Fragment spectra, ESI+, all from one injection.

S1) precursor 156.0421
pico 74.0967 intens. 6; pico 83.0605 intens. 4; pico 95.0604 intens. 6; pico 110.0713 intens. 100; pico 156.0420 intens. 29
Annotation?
Reads as inorganic or metal-containing ion. This scan alone may not settle the call. (p = 0.78). RT 13 s.

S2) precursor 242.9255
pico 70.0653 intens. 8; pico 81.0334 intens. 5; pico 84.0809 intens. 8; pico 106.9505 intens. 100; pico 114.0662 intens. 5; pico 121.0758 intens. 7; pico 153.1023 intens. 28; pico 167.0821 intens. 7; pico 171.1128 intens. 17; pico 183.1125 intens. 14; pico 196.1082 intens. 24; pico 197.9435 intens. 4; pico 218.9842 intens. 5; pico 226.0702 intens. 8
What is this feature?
Probably not a sample metabolite as such: salt cluster ion, C3HO4F3Na2K+. This scan alone may not settle the call. (p = 0.91). RT 15 s.

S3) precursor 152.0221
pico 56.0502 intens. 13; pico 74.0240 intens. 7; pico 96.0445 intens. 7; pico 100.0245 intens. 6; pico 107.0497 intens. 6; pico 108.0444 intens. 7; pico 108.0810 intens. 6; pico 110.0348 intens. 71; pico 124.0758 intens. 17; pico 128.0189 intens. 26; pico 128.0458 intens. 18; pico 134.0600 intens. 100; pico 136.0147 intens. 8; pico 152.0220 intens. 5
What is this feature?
Small ions: 74.0240 C2H4NO2+. RT 17 s.

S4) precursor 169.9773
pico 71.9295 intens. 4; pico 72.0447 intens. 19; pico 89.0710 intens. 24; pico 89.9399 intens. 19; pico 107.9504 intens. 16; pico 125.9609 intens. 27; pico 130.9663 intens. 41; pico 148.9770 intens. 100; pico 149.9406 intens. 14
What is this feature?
Reads as inorganic or metal-containing ion. (p = 0.80). RT 8 s.

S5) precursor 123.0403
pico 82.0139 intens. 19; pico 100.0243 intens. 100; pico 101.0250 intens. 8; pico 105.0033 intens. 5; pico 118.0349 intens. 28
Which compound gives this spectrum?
Probably not a sample metabolite as such: magnesium adduct ion, MgC4H7N2O+. (p = 0.89). RT 13 s.

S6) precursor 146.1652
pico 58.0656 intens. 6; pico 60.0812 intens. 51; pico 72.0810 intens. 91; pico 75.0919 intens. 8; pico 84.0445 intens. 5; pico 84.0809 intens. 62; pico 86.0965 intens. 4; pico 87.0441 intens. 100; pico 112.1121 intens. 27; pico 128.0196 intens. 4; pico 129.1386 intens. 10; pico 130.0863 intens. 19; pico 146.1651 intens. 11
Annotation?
Likely spermidine, NCCCCNCCCN (C7H19N3, [M+H]+). RT 14 s.

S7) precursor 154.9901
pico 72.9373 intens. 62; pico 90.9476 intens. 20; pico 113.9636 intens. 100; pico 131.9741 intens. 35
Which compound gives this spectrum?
Reads as inorganic or metal-containing ion. (p = 0.80). RT 3 s.

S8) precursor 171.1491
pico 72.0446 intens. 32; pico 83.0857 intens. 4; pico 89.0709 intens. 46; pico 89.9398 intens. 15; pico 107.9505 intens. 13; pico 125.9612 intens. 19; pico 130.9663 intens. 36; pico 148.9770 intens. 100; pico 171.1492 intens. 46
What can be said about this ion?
Tentative composition C9H19N2O+. Much of the strong signal is not assigned to this ion. RT 6 s.

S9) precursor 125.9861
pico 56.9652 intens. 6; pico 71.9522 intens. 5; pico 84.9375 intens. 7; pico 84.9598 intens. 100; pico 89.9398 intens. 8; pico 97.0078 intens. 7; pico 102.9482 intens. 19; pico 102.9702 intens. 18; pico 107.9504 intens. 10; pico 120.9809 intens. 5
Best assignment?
Reads as inorganic or metal-containing ion. (p = 0.80). RT 5 s.

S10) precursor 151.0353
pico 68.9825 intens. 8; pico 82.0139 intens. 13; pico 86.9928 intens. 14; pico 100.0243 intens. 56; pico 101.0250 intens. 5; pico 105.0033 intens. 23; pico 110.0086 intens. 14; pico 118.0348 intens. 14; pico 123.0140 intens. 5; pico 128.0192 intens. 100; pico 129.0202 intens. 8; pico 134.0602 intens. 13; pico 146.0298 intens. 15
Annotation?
Probably not a sample metabolite as such: magnesium adduct ion, MgC5H7N2O2+. (p = 0.79). RT 14 s.

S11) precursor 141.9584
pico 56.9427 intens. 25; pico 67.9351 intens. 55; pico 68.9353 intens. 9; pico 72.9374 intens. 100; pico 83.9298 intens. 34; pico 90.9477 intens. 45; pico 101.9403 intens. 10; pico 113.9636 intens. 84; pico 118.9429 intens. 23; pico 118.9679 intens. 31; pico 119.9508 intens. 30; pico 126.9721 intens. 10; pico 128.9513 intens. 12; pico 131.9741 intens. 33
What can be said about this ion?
Reads as inorganic or metal-containing ion. (p = 0.80). RT 3 s.

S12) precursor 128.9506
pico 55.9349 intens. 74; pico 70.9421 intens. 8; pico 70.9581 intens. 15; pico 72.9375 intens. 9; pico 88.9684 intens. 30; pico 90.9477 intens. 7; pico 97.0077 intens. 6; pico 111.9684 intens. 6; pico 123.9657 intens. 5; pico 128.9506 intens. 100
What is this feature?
Reads as inorganic or metal-containing ion. (p = 0.80). RT 4 s.

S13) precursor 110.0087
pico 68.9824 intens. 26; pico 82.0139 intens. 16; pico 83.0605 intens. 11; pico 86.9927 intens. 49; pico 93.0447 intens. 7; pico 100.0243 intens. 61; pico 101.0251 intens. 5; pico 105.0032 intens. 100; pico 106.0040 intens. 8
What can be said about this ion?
Probably not a sample metabolite as such: magnesium adduct ion, MgC3H4NO2+. (p = 0.96). RT 13 s.

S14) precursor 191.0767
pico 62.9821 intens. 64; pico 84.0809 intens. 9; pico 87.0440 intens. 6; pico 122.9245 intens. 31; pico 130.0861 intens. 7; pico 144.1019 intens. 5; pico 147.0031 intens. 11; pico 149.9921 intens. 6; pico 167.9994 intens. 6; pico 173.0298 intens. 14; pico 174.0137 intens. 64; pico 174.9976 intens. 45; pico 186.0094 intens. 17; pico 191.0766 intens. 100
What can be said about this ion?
Unassigned. RT 15 s.

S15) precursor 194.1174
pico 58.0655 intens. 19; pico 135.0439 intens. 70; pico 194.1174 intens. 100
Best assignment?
[M]+ of C11H16NO2; best candidate, uncertain: (4-carboxyphenyl)methyl-trimethylazanium, C[N+](C)(C)Cc1ccc(C(=O)O)cc1. (p = 0.58). RT 4 s.
Peaks:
  58.0655: C3H8N+
  135.0439: C8H7O2+ (loss of C3H9N)
  194.1174: precursor
Structure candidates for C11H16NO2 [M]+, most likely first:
  58% (4-carboxyphenyl)methyl-trimethylazanium, C[N+](C)(C)Cc1ccc(C(=O)O)cc1
  6% (3-carboxyphenyl)methyl-trimethylazanium, C[N+](C)(C)Cc1cccc(C(=O)O)c1
  36% none of these

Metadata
Source: Rattus
Acquired on: Q Exactive
Preparation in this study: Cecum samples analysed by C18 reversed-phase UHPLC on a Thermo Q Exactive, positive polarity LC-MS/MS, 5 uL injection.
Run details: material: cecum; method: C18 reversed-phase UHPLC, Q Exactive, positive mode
Dataset: SEED - Rat Cecum
Keywords: SEED, CMI, rat, cecum
